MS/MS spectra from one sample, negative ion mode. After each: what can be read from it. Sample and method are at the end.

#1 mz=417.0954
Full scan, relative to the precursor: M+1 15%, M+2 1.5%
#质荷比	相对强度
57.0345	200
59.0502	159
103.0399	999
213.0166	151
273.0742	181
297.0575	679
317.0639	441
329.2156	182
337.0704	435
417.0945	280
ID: Formula: undetermined. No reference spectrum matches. Retention 12.5 min. Collision energy 30.

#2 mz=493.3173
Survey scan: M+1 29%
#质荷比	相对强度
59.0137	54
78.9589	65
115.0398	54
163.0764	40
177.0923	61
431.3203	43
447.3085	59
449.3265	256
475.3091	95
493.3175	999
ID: Best ion formula, uncertain: C28H45O7-. Estimated probability 0.81. Retention 12.5 min. Collision energy 30.
Fragment ions: 59.0137 = C2H3O2-; 115.0398 = C5H7O3-; 163.0764 = C10H11O2-; 177.0923 = C11H13O2-; 449.3265 = C27H45O5-; 493.3175 = C28H45O7- (precursor)

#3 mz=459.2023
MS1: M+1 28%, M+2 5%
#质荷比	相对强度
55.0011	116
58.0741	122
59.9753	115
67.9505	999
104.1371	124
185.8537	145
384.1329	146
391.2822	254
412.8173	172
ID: Best ion formula, uncertain: C25H31O8-. Much of the strong signal is not assigned to this ion. Retention 12.5 min. Collision energy 30.

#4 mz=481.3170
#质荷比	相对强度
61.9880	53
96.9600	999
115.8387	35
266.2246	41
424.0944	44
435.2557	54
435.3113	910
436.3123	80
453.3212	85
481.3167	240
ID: Ion formula C27H45O7-; adduct and structure open. The spectrum may be mixed. Retention 12.5 min. Collision energy 30.

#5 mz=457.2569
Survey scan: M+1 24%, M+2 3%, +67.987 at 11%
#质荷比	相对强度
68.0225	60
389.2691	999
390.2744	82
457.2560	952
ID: Best ion formula, uncertain: C25H38NaO6-. Another ion of the same compound would help confirm this. Estimated probability 0.90. Retention 12.5 min. Collision energy 30.
Fragment ions: 389.2691 = C24H37O4-; 457.2560 = C25H38NaO6- (precursor)

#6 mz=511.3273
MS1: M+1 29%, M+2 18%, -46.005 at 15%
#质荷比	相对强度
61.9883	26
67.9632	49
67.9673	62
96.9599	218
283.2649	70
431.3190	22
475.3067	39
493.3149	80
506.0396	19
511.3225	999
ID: Precursor loses 2 H2O to 475.3067. Formula: undetermined. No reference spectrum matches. Retention 12.5 min. Collision energy 30.

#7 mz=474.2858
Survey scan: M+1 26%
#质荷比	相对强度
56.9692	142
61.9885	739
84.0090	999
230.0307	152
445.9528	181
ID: Best ion formula, uncertain: C27H40NO6-. Estimated probability 0.83. Retention 12.5 min. Collision energy 30.
Fragment ions: 84.0090 = C3H2NO2-

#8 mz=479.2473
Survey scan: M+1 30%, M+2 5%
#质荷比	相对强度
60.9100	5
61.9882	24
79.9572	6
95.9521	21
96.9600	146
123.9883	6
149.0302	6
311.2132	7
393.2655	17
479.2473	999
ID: Best ion formula, uncertain: C26H39O6S-. Estimated probability 0.78. Retention 12.6 min. Collision energy 30.
Fragment ions: 96.9600 = HO4S-; 393.2655 = C23H37O5-; 479.2473 = C26H39O6S- (precursor)

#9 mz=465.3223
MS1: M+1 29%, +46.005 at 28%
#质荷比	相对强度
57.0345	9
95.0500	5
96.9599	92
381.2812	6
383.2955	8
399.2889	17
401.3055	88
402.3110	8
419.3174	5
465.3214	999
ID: Best ion formula, uncertain: C27H45O6-. Estimated probability 0.66. Retention 12.6 min. Collision energy 30.
Fragment ions: 57.0345 = C3H5O-; 95.0500 = C6H7O-; 383.2955 = C26H39O2-; 399.2889 = C26H39O3-; 401.3055 = C26H41O3-; 419.3174 = C26H43O4-; 465.3214 = C27H45O6- (precursor)

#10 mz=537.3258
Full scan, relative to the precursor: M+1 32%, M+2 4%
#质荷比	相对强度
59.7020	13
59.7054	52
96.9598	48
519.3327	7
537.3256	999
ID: Ion formula C30H49O6S-; adduct and structure open. This scan alone may not settle the call. Retention 12.6 min. Collision energy 30.

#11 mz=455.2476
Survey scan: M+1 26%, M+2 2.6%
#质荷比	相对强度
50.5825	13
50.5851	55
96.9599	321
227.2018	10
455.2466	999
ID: [M-H]- of C24H40O6S; probably SLCA - Sulfolithocholic acid, CC(CCC(=O)O)C1CCC2C3CCC4CC(OS(=O)(=O)O)CCC4(C)C3CCC12C or a near isomer. Likely class: Steroids and steroid derivatives. Estimated probability 0.72. Retention 12.6 min. Collision energy 30.
Fragment ions: 96.9599 = HO4S-; 455.2466 = C24H39O6S- (precursor)
Chance of each structure for C24H40O6S [M-H]-: SLCA - Sulfolithocholic acid, CC(CCC(=O)O)C1CCC2C3CCC4CC(OS(=O)(=O)O)CCC4(C)C3CCC12C 0.42; something else 0.58

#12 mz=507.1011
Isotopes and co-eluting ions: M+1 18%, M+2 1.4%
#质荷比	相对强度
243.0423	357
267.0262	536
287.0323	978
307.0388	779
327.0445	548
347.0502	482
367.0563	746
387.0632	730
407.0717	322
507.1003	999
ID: Formula: undetermined. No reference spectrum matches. Retention 12.6 min. Collision energy 30.

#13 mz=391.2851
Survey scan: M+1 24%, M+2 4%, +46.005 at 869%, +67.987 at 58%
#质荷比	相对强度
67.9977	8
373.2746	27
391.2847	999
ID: Best ion formula, uncertain: C24H39O4-. Possibly formed in the source. Estimated probability 0.69. Retention 12.6 min. Collision energy 30.
Fragment ions: 373.2746 = C24H37O3-; 391.2847 = C24H39O4- (precursor)

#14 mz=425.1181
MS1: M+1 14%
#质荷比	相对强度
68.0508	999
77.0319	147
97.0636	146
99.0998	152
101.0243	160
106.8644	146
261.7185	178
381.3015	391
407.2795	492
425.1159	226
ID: Formula: undetermined. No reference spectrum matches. Retention 12.6 min. Collision energy 30.

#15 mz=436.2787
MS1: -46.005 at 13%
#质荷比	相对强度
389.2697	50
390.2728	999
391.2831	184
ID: Best ion formula, uncertain: C25H39O6-. What was isolated is the M+1 isotope of that ion. Retention 12.6 min. Collision energy 30.

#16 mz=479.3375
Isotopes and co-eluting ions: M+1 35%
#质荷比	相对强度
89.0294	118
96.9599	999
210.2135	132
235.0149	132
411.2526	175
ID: Best ion formula, uncertain: C28H47O6-. Retention 12.6 min. Collision energy 30.

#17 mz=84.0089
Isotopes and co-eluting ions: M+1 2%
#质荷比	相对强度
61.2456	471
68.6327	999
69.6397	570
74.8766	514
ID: Best ion formula, uncertain: C3H2NO2-. This scan alone may not settle the call. Much of the strong signal is not assigned to this ion. Retention 12.6 min. Collision energy 30.

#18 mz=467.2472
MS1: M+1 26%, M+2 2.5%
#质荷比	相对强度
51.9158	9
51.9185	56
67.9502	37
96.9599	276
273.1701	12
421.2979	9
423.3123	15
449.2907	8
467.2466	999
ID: Likely formula C25H40O6S ([M-H]-, ion C25H39O6S-). Estimated probability 0.83. Retention 12.6 min. Collision energy 30.
Fragment ions: 96.9599 = HO4S-; 273.1701 = C14H25O5-; 467.2466 = C25H39O6S- (precursor)
Chance of each structure for C25H40O6S [M-H]-: halisulfate 9, CC1CCC2C(=CCCC2(C)C)C1(C)CCC(CCCC1=CC(=O)OC1)COS(=O)(=O)O 0.43; CC1CCC2C(=CCCC2(C)C)C1(C)CCC(CCCC1=CCOC1=O)COS(=O)(=O)O 0.06; something else 0.51

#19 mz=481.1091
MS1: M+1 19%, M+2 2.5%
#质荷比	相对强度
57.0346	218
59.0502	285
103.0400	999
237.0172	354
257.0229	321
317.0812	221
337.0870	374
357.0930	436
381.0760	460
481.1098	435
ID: Formula: undetermined. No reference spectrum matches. Retention 12.6 min. Collision energy 30.

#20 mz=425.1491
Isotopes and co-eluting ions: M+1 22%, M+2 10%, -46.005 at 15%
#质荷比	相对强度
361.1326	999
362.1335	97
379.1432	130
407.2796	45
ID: Precursor loses CH2O2 to 379.1432, CH2O2 + H2O to 361.1326. Formula: undetermined. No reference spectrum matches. Retention 12.7 min. Collision energy 30.

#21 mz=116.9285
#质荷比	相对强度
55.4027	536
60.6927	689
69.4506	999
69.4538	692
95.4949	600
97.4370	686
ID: Reads as inorganic or metal-containing ion. This scan alone may not settle the call. Estimated probability 0.78. Retention 12.7 min. Collision energy 30.

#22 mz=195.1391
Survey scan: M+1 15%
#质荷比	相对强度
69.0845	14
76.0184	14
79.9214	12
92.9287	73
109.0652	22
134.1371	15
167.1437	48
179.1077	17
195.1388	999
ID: Ion formula C12H19O2-; adduct and structure open. This scan alone may not settle the call. Retention 12.7 min. Collision energy 30.

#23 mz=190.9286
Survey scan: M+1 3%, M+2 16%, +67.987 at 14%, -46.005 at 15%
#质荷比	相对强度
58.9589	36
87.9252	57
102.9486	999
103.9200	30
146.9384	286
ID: Reads as inorganic or metal-containing ion. Estimated probability 0.80. Retention 12.7 min. Collision energy 30.

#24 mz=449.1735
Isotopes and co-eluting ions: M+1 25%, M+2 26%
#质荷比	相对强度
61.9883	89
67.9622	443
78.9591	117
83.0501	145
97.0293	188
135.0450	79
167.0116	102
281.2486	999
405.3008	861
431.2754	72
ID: Formula: undetermined. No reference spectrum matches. Retention 12.7 min. Collision energy 30.

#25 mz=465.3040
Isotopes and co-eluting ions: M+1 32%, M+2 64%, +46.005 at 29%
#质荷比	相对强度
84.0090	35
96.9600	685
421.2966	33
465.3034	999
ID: [M-H]- of C27H46O4S; best candidate, uncertain: cholesterol sulfate, CC(C)CCCC(C)C1CCC2C3CC=C4CC(OS(=O)(=O)O)CCC4(C)C3CCC12C. Likely class: Steroids and steroid derivatives. Estimated probability 0.59. Retention 12.7 min. Collision energy 30.
Fragment ions: 96.9600 = HO4S-; 465.3034 = C27H45O4S- (precursor)
Chance of each structure for C27H46O4S [M-H]-: cholesterol sulfate, CC(C)CCCC(C)C1CCC2C3CC=C4CC(OS(=O)(=O)O)CCC4(C)C3CCC12C 0.59; something else 0.41

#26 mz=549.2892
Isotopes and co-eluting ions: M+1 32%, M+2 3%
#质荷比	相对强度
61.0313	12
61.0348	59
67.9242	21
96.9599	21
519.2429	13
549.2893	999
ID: Best ion formula, uncertain: C30H45O7S-. Retention 12.7 min. Collision energy 30.

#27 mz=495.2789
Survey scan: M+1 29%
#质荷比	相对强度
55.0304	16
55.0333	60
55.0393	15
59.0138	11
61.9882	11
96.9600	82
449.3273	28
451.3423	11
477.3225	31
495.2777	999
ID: Best ion formula, uncertain: C27H43O6S-. Another ion of the same compound would help confirm this. Retention 12.7 min. Collision energy 30.

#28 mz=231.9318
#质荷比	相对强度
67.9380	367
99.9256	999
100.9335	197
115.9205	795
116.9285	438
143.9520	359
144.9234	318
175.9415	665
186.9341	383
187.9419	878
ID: Reads as inorganic or metal-containing ion. Estimated probability 0.80. Retention 12.8 min. Collision energy 30.

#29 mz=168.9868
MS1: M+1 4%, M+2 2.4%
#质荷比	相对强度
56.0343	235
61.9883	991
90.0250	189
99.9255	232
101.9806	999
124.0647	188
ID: Reads as inorganic or metal-containing ion. Estimated probability 0.80. Retention 12.8 min. Collision energy 30.

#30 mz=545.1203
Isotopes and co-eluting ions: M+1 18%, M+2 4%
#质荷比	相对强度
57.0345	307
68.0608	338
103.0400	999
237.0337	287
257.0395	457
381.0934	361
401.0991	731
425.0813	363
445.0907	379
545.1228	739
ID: Formula: undetermined. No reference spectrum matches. Retention 12.8 min. Collision energy 30.

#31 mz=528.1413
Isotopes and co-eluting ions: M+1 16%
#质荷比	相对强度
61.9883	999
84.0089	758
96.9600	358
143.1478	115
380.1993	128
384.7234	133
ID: Formula: undetermined. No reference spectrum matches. Retention 12.8 min. Collision energy 30.

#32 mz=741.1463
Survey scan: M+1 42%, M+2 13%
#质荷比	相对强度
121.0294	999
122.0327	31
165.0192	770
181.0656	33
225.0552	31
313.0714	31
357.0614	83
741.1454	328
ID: [M-H]- of C38H30O16; best candidate, uncertain: O=C(O)c1ccc(C(=O)OCCOC(=O)c2ccc(C(=O)OCCOC(=O)c3ccc(C(=O)OCCOC(=O)c4ccc(C(=O)O)cc4)cc3)cc2)cc1. Estimated probability 0.56. Retention 12.8 min. Collision energy 30.
Fragment ions: 121.0294 = C7H5O2-; 165.0192 = C8H5O4-; 357.0614 = C18H13O8-; 741.1454 = C38H29O16- (precursor)
Chance of each structure for C38H30O16 [M-H]-: O=C(O)c1ccc(C(=O)OCCOC(=O)c2ccc(C(=O)OCCOC(=O)c3ccc(C(=O)OCCOC(=O)c4ccc(C(=O)O)cc4)cc3)cc2)cc1 0.56; O=C(O)c1cccc(C(=O)OCCOC(=O)c2cccc(C(=O)OCCOC(=O)c3cccc(C(=O)OCCOC(=O)c4cccc(C(=O)O)c4)c3)c2)c1 (in silico) 0.03; something else 0.41

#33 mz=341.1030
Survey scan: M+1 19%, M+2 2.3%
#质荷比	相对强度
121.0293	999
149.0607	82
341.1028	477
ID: Likely formula C19H18O6 ([M-H]-, ion C19H17O6-). Estimated probability 0.85. Retention 12.8 min. Collision energy 30.
Fragment ions: 121.0293 = C7H5O2-; 149.0607 = C9H9O2-; 341.1028 = C19H17O6- (precursor)

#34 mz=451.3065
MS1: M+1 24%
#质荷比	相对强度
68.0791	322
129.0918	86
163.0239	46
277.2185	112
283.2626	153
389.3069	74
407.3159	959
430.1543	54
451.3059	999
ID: Best ion formula, uncertain: C26H43O6-. Estimated probability 0.87. Retention 12.9 min. Collision energy 30.
Fragment ions: 129.0918 = C7H13O2-; 163.0239 = C5H7O6-; 389.3069 = C25H41O3-; 407.3159 = C25H43O4-; 451.3059 = C26H43O6- (precursor)
Chance of each structure for C26H44O6 [M-H]-: Strasseriolide D, CC1=CC(C)C(O)CC(O)C(C)=CC(C)CC(C)CCC(C(C)C(=O)O)OC(=O)C(C)C1 0.20; CCCCCCCCCCCCCC(O)CC1CC(O)CC2(CC3OC(=O)C=CC3O2)O1 0.10; CCCCCCCOC(CCCCc1cccc(OC(=O)O)c1O)OCCCCCCC 0.03; [3-(3,3-dioctoxypropyl)-2-hydroxyphenyl] hydrogen carbonate, CCCCCCCCOC(CCc1cccc(OC(=O)O)c1O)OCCCCCCCC 0.03; something else 0.64

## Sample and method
MS platform: Thermo Scientific Q Exactive Plus
Accession: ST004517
